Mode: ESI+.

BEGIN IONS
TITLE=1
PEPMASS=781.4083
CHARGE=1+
70.065 58 C4H8N+
72.081 10 C4H10N+
126.055 10 C6H8NO2+
138.055 14 C7H8NO2+
141.102 11 C7H13N2O+
169.097 13 C8H13N2O2+
171.112 15 C8H15N2O2+
181.097 14 C9H13N2O2+
187.108 100 C8H15N2O3+
199.108 19 C9H15N2O3+
201.122 7
204.086 7 C8H14NO5+
355.198 15
367.197 9
END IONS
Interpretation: Tentative composition C35H57N8O12+. Estimated probability 0.51. Observed at 124 s.

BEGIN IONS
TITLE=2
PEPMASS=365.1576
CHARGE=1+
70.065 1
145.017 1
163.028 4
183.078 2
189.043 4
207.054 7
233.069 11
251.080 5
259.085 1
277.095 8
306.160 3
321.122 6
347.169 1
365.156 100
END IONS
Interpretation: Fragments with one fitting formula: 70.065 C4H8N+. No formula scored well. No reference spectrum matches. Observed at 126 s.

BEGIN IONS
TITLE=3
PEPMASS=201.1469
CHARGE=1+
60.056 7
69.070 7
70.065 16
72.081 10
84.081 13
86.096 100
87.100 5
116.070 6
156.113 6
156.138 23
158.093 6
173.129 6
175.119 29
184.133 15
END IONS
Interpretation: Fragments with one fitting formula: 173.129 C8H17N2O2+, 156.138 C9H18NO+, 69.070 C5H9+. No formula scored well. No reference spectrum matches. Observed at 130 s.

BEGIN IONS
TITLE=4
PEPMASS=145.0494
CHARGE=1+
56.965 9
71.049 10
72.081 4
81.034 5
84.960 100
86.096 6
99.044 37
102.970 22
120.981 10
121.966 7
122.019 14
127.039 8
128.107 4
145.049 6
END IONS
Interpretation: Tentative composition C6H9O4+. Much of the strong signal is not assigned to this ion. Observed at 119 s.

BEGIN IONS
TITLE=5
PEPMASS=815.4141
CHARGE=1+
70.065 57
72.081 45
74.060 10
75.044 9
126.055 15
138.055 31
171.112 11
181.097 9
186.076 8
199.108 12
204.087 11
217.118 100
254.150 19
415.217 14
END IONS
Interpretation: Fragments with one fitting formula: 138.055 C7H8NO2+, 126.055 C6H8NO2+, 75.044 C3H7O2+, 74.060 C3H8NO+, 72.081 C4H10N+, 70.065 C4H8N+. No formula scored well. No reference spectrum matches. Observed at 118 s.

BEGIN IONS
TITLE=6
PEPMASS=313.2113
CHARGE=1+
70.065 41 C4H8N+
72.081 21 C4H10N+
74.060 14 C3H8NO+
84.044 13 C4H6NO+
84.081 13 C5H10N+
86.096 26 C5H12N+
101.060 44 C5H9O2+
122.096 84 C8H12N+
123.092 25 C7H11N2+
137.107 52 C8H13N2+
138.115 100
197.128 13 C10H17N2O2+
295.165 18
313.211 71 C16H29N2O4+ precursor
END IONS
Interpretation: Tentative composition C16H29N2O4+. This ion alone may not settle the call. Estimated probability 0.56. Observed at 119 s.

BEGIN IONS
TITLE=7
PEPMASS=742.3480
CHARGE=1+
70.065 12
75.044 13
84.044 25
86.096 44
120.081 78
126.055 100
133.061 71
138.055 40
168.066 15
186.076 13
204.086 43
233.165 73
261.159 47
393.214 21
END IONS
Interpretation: Fragments with one fitting formula: 168.066 C8H10NO3+, 138.055 C7H8NO2+, 126.055 C6H8NO2+, 120.081 C8H10N+, 86.096 C5H12N+, 84.044 C4H6NO+, 75.044 C3H7O2+, 70.065 C4H8N+. Candidate ion formulas, none certain: C45H48N3O7+ (98% of fragment height). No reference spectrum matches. Observed at 131 s.

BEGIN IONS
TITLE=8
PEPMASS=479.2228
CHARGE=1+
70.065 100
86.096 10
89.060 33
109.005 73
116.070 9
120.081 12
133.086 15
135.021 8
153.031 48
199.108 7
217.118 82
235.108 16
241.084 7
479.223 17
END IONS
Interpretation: Fragments with one fitting formula: 120.081 C8H10N+, 116.070 C5H10NO2+, 89.060 C4H9O2+, 86.096 C5H12N+, 70.065 C4H8N+. No formula scored well. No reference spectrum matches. Observed at 136 s.

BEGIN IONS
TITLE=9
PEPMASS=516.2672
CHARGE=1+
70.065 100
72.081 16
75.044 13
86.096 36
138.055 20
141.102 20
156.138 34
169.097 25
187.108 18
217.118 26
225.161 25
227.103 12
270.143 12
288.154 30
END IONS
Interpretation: Fragments with one fitting formula: 169.097 C8H13N2O2+, 156.138 C9H18NO+, 141.102 C7H13N2O+, 138.055 C7H8NO2+, 86.096 C5H12N+, 75.044 C3H7O2+, 72.081 C4H10N+, 70.065 C4H8N+. No formula scored well. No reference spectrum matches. Observed at 118 s.

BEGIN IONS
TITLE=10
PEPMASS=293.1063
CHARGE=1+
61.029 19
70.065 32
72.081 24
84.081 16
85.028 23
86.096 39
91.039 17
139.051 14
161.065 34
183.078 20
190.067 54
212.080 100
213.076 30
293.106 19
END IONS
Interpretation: Precursor loses C5H8O4 to 161.065. Fragments with one fitting formula: 91.039 C3H7O3+, 86.096 C5H12N+, 85.028 C4H5O2+, 84.081 C5H10N+, 72.081 C4H10N+, 70.065 C4H8N+, 61.029 C2H5O2+. No formula scored well. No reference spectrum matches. Observed at 130 s.

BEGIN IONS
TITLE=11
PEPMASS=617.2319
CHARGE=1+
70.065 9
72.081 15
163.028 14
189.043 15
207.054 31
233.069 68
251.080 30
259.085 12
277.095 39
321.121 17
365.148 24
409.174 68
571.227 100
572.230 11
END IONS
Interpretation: Precursor loses CH2O2 to 571.227. Fragments with one fitting formula: 72.081 C4H10N+, 70.065 C4H8N+. No formula scored well. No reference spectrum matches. Observed at 134 s.

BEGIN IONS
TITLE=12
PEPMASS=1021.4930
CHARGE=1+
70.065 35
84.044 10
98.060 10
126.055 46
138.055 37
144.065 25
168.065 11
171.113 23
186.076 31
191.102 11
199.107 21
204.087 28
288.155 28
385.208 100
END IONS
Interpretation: Fragments with one fitting formula: 171.113 C8H15N2O2+, 168.065 C8H10NO3+, 144.065 C6H10NO3+, 138.055 C7H8NO2+, 126.055 C6H8NO2+, 98.060 C5H8NO+, 84.044 C4H6NO+, 70.065 C4H8N+. No formula scored well. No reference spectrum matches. Observed at 135 s.

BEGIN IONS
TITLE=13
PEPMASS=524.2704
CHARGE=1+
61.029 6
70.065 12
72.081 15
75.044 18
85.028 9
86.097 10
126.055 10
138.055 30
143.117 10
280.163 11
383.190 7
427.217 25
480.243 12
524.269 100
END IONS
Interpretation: Fragments with one fitting formula: 138.055 C7H8NO2+, 86.097 C5H12N+, 85.028 C4H5O2+, 75.044 C3H7O2+, 72.081 C4H10N+, 70.065 C4H8N+, 61.029 C2H5O2+. No formula scored well. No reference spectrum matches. Observed at 123 s.

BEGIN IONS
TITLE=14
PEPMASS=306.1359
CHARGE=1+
70.065 20 C4H8N+
86.096 31 C5H12N+
107.085 100 C8H11+
114.091 27 C6H12NO+
123.079 30 C8H11O+
124.087 65
136.039 20 C7H6NO2+
148.051 18
149.096 79 C10H13O+
167.085 21 C13H11+
167.107 29 C10H15O2+
184.006 45
204.044 73
241.108 28
END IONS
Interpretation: Likely formula C13H23NO5S ([M+H]+, ion C13H24NO5S+). Estimated probability 0.89. Observed at 136 s.

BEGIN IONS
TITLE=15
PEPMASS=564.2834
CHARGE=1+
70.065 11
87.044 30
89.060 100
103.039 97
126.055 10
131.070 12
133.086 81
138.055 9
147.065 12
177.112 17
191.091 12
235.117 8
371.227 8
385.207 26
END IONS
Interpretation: Fragments with one fitting formula: 138.055 C7H8NO2+, 131.070 C6H11O3+, 126.055 C6H8NO2+, 103.039 C4H7O3+, 89.060 C4H9O2+, 87.044 C4H7O2+, 70.065 C4H8N+. Candidate ion formulas, none certain: C26H46NO10S+ (97% of fragment height). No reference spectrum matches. Observed at 132 s.

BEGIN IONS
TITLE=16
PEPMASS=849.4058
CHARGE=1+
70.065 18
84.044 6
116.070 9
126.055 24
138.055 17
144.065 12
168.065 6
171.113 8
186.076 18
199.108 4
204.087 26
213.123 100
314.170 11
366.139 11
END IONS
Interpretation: Fragments with one fitting formula: 171.113 C8H15N2O2+, 168.065 C8H10NO3+, 144.065 C6H10NO3+, 138.055 C7H8NO2+, 126.055 C6H8NO2+, 116.070 C5H10NO2+, 84.044 C4H6NO+, 70.065 C4H8N+. No formula scored well. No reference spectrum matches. Observed at 123 s.

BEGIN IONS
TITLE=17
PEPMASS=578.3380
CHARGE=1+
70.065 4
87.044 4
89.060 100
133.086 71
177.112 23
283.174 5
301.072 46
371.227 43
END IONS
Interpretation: Likely formula C28H44N6O7 ([M+H]+, ion C28H45N6O7+). What was isolated is the M+1 isotope of that ion. Estimated probability 0.81. Observed at 133 s.

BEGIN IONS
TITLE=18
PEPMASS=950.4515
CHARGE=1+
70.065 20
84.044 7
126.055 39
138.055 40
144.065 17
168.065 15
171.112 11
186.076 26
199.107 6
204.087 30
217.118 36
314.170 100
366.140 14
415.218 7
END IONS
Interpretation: Fragments with one fitting formula: 144.065 C6H10NO3+, 138.055 C7H8NO2+, 126.055 C6H8NO2+, 84.044 C4H6NO+, 70.065 C4H8N+. No formula scored well. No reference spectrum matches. Observed at 117 s.

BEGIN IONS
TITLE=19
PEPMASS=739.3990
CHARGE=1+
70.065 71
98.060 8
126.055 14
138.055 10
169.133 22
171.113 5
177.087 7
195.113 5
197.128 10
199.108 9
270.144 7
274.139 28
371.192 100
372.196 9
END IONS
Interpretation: Fragments with one fitting formula: 169.133 C9H17N2O+, 138.055 C7H8NO2+, 126.055 C6H8NO2+, 98.060 C5H8NO+, 70.065 C4H8N+. No formula scored well. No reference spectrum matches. Observed at 128 s.

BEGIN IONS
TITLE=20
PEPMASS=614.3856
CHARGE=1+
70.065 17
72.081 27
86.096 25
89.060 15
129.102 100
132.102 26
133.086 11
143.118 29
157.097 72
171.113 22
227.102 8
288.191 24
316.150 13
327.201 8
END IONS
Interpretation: Fragments with one fitting formula: 171.113 C8H15N2O2+, 157.097 C7H13N2O2+, 143.118 C7H15N2O+, 132.102 C6H14NO2+, 129.102 C6H13N2O+, 89.060 C4H9O2+, 86.096 C5H12N+, 72.081 C4H10N+, 70.065 C4H8N+. No formula scored well. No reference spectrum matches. Observed at 128 s.

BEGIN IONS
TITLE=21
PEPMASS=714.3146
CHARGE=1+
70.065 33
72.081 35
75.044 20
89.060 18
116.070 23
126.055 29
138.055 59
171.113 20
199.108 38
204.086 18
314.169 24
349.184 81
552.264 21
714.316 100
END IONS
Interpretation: Precursor loses C6H10O5 to 552.264. Fragments with one fitting formula: 171.113 C8H15N2O2+, 138.055 C7H8NO2+, 126.055 C6H8NO2+, 116.070 C5H10NO2+, 89.060 C4H9O2+, 75.044 C3H7O2+, 72.081 C4H10N+, 70.065 C4H8N+. No formula scored well. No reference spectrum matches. Observed at 131 s.

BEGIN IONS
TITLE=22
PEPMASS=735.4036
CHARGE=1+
70.065 69 C4H8N+
72.081 9 C4H10N+
126.055 19 C6H8NO2+
138.055 9 C7H8NO2+
141.102 34 C7H13N2O+
169.097 42 C8H13N2O2+
177.087 9 C6H13N2O4+
195.113 13 C10H15N2O2+
199.108 12 C9H15N2O3+
266.149 25 C13H20N3O3+
274.139 30 C11H20N3O5+
337.223 10
365.218 13
371.192 100
END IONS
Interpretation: Tentative composition C34H55N8O10+. Estimated probability 0.78. Observed at 137 s.

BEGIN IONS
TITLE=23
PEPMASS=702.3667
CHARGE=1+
70.065 64 C4H8N+
72.081 41 C4H10N+
138.055 7 C7H8NO2+
159.113 50 C7H15N2O2+
187.108 41 C8H15N2O3+
199.107 35 C9H15N2O3+
201.087 21 C8H13N2O4+
201.123 20 C9H17N2O3+
205.091 7
227.103 41 C10H15N2O4+
286.175 13 C13H24N3O4+
316.150 100 C13H22N3O6+
387.224 11
417.197 11
END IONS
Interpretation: Tentative composition C30H52N7O12+. Estimated probability 0.63. Observed at 135 s.

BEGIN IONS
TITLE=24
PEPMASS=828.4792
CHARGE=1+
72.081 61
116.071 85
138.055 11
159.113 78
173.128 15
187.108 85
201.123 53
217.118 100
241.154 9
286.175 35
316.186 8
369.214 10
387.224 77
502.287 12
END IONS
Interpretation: Fragments with one fitting formula: 173.128 C8H17N2O2+, 159.113 C7H15N2O2+, 138.055 C7H8NO2+, 116.071 C5H10NO2+, 72.081 C4H10N+. No formula scored well. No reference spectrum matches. Observed at 126 s.

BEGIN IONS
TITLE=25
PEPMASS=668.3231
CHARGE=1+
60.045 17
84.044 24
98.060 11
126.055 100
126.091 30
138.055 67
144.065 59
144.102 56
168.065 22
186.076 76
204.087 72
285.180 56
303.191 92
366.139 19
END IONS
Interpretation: Fragments with one fitting formula: 168.065 C8H10NO3+, 144.102 C7H14NO2+, 144.065 C6H10NO3+, 138.055 C7H8NO2+, 126.091 C7H12NO+, 126.055 C6H8NO2+, 98.060 C5H8NO+, 84.044 C4H6NO+, 60.045 C2H6NO+. No formula scored well. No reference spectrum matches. Observed at 128 s.

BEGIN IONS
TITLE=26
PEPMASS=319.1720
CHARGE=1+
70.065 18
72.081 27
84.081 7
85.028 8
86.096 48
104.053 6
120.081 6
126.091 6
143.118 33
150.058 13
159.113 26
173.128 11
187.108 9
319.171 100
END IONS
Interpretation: Fragments with one fitting formula: 173.128 C8H17N2O2+, 120.081 C8H10N+, 86.096 C5H12N+, 85.028 C4H5O2+, 84.081 C5H10N+, 72.081 C4H10N+, 70.065 C4H8N+. Candidate ion formulas, none certain: C11H23N6O5+ (87% of fragment height). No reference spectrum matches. Observed at 134 s.

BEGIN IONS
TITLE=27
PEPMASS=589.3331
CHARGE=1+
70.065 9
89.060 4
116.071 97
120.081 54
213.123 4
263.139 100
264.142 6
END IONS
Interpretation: Fragments with one fitting formula: 120.081 C8H10N+, 116.071 C5H10NO2+, 70.065 C4H8N+. No formula scored well. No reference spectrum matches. Observed at 127 s.

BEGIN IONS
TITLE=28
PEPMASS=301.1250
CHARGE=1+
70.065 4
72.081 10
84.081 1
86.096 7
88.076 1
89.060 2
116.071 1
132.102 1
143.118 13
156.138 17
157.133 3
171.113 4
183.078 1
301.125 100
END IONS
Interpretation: Fragments with one fitting formula: 171.113 C8H15N2O2+, 132.102 C6H14NO2+, 89.060 C4H9O2+, 88.076 C4H10NO+, 86.096 C5H12N+, 84.081 C5H10N+, 72.081 C4H10N+, 70.065 C4H8N+. No formula scored well. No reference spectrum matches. Observed at 126 s.

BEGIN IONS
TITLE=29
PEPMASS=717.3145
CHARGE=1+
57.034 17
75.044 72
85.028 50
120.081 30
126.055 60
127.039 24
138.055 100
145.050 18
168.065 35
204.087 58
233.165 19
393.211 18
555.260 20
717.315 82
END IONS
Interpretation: Precursor loses C6H10O5 to 555.260, C12H20O10 to 393.211. Fragments with one fitting formula: 168.065 C8H10NO3+, 145.050 C6H9O4+, 138.055 C7H8NO2+, 127.039 C6H7O3+, 126.055 C6H8NO2+, 120.081 C8H10N+, 85.028 C4H5O2+, 75.044 C3H7O2+, 57.034 C3H5O+. No formula scored well. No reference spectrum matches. Observed at 117 s.

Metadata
Sample origin: Homo sapiens
Acquired on: Q Exactive
Study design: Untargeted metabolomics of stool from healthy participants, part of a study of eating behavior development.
This injection: method: C18 RP-UHPLC, Q Exactive, positive mode; extract: ethanol-water (9:1); clinical group: healthy; material: stool
Project: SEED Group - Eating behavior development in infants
Keywords: Metabolomics
Repository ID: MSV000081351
